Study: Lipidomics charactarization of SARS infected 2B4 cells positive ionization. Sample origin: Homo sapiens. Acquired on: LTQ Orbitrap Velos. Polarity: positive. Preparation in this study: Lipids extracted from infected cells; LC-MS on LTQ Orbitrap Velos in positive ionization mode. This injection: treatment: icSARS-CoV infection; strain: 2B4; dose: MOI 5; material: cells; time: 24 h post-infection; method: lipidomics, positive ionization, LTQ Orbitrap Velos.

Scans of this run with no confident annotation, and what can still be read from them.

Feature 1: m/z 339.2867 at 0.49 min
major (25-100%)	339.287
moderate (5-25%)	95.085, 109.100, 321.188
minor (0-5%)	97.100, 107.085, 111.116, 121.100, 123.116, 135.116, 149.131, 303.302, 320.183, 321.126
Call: The ion is C21H39O3+.
Fragment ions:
95.085: C7H11+
97.100: C7H13+
107.085: C8H11+
109.100: C8H13+
111.116: C8H15+
121.100: C9H13+
123.116: C9H15+
135.116: C10H15+
149.131: C11H17+ (C10H22O3 lost)
339.287: C21H39O3+ (precursor)
Ranked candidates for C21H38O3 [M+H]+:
Glycidyl oleate, CCCCCCCCC=CCCCCCCCC(=O)OCC1CO1: 0.10
none of these: 0.90

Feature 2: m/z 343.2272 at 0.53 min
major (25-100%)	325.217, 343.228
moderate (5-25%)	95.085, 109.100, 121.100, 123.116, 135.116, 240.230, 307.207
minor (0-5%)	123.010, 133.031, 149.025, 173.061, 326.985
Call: Neutral losses: H2O to 325.217. Ranked ion formulas (unconfirmed): C19H35O3S+ (score 0.81, explains 85%). Assuming C19H35O3S+: fragment formulas: 325.217 C19H33O2S+, 307.207 C19H31OS+, 173.061 C8H13O2S+, 149.025 C5H9O3S+, 135.116 C10H15+, 133.031 C5H9O2S+, 123.116 C9H15+, 123.010 C3H7O3S+, 121.100 C9H13+, 109.100 C8H13+, 95.085 C7H11+. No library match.

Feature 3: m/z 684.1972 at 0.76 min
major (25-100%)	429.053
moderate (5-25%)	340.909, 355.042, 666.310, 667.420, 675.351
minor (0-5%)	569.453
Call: Reads as siloxane background ion. This scan alone may not settle the call.

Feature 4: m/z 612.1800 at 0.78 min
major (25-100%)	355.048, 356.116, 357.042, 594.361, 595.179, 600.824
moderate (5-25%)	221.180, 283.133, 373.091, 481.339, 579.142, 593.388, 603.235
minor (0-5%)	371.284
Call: Reads as siloxane background ion. This scan alone may not settle the call.

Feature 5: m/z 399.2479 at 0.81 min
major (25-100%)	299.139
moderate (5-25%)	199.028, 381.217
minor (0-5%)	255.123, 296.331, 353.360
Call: The ion is C18H40O7P+. This scan alone may not settle the call. Some main peaks are unassigned, so the spectrum may be mixed.

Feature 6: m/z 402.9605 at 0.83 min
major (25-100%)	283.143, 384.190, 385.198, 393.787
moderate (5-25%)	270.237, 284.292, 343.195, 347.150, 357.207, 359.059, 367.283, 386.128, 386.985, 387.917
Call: Reads as inorganic or metal-containing ion. This scan alone may not settle the call.

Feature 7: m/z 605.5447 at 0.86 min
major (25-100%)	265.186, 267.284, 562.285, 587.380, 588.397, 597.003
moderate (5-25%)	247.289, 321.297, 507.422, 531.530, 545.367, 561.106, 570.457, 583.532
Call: The ion is C39H73O4+. This scan alone may not settle the call.

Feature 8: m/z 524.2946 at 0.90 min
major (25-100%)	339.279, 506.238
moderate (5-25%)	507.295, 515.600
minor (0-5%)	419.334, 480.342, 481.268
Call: The ion is C24H47NO9P+. This scan alone may not settle the call.

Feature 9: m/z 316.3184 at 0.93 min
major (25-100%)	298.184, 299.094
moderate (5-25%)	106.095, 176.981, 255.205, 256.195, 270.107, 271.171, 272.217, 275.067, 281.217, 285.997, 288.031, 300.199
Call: Ion formula probably C19H42NO2+. Some main peaks are unassigned, so the spectrum may be mixed.

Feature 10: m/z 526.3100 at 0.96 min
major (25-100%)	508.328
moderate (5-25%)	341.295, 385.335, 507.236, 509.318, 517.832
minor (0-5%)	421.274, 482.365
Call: Ion formula probably C24H49NO9P+. Some main peaks are unassigned, so the spectrum may be mixed.

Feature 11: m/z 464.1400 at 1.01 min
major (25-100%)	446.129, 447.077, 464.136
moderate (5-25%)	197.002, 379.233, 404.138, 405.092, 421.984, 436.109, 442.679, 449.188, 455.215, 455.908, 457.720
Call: Neutral losses: H2O to 446.129, C2H4 to 436.109. Formula: undetermined. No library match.

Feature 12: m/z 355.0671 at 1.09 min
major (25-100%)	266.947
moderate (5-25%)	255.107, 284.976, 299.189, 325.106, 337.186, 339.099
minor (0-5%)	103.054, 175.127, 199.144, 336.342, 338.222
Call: Reads as siloxane background ion. This scan alone may not settle the call.

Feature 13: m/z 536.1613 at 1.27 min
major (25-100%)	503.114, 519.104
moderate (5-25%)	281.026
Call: Reads as siloxane background ion. This scan alone may not settle the call.

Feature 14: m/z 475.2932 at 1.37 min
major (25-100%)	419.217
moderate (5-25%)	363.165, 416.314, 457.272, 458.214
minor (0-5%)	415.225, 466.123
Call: Ion formula probably C28H44O4P+. This scan alone may not settle the call. Some main peaks are unassigned, so the spectrum may be mixed.

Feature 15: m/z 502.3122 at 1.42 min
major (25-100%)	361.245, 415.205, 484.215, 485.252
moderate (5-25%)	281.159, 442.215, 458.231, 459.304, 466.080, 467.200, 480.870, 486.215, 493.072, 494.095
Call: Ion formula probably C29H44NO6+. This scan alone may not settle the call. Some main peaks are unassigned, so the spectrum may be mixed.

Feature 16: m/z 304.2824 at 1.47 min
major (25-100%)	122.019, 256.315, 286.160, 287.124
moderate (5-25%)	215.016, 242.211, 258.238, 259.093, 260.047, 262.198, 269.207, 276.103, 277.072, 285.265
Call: The ion is C17H38NO3+. This scan alone may not settle the call. Some main peaks are unassigned, so the spectrum may be mixed.

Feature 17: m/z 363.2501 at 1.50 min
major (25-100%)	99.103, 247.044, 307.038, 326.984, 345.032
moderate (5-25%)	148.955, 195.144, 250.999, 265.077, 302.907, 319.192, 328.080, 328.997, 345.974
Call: Ion formula probably C22H35O4+. This scan alone may not settle the call. Some main peaks are unassigned, so the spectrum may be mixed.

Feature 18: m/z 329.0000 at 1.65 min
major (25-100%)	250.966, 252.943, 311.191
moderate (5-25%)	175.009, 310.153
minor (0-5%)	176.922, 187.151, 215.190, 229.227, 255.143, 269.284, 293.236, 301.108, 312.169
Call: Reads as inorganic or metal-containing ion.

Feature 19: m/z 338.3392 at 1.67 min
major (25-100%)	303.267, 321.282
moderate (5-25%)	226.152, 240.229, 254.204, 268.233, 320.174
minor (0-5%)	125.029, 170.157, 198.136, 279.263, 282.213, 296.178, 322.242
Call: The ion is C22H44NO+. This scan alone may not settle the call. Some main peaks are unassigned, so the spectrum may be mixed.

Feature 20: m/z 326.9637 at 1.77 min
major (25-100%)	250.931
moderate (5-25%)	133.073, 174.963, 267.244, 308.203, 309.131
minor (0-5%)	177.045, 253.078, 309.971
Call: Ranked ion formulas (unconfirmed): C10H9FKN2O3S2+ (score 0.51, explains 35%). Top candidate: [M+K]+ of C10H9FN2O3S2. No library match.

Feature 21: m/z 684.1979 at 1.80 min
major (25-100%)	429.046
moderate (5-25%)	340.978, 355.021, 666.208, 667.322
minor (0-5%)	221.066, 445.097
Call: Reads as siloxane background ion. This scan alone may not settle the call.

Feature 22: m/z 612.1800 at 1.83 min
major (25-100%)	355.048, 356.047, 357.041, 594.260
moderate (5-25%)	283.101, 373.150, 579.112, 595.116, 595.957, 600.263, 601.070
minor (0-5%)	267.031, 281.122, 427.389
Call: Reads as siloxane background ion. This scan alone may not settle the call.

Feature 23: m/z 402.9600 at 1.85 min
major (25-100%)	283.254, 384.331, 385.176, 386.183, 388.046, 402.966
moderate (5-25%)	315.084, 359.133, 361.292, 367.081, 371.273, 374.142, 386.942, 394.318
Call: Reads as inorganic or metal-containing ion. This scan alone may not settle the call.

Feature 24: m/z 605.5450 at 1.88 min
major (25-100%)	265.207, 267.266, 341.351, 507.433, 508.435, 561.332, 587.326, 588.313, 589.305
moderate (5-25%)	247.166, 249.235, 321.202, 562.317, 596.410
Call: Ion formula probably C39H73O4+.

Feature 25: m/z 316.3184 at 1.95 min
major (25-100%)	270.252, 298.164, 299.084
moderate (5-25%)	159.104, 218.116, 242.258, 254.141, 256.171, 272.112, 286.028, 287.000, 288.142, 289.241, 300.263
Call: Ion formula probably C19H42NO2+.

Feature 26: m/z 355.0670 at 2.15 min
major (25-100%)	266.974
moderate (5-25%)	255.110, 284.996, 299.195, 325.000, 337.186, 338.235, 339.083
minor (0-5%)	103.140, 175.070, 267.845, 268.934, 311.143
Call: Reads as siloxane background ion. This scan alone may not settle the call.

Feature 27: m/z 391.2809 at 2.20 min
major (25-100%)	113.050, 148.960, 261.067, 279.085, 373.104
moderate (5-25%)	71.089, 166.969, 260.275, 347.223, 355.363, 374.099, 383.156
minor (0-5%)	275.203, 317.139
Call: Ion formula probably C24H39O4+. This scan alone may not settle the call. Some main peaks are unassigned, so the spectrum may be mixed.

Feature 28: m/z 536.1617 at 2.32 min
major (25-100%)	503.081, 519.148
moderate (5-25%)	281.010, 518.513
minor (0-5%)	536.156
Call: Reads as siloxane background ion. This scan alone may not settle the call.

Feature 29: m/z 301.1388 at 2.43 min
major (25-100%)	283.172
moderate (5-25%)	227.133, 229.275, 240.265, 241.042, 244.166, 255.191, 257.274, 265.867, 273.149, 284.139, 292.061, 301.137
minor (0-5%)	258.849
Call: Ion formula probably C16H22NaO4+. This scan alone may not settle the call. Some main peaks are unassigned, so the spectrum may be mixed.
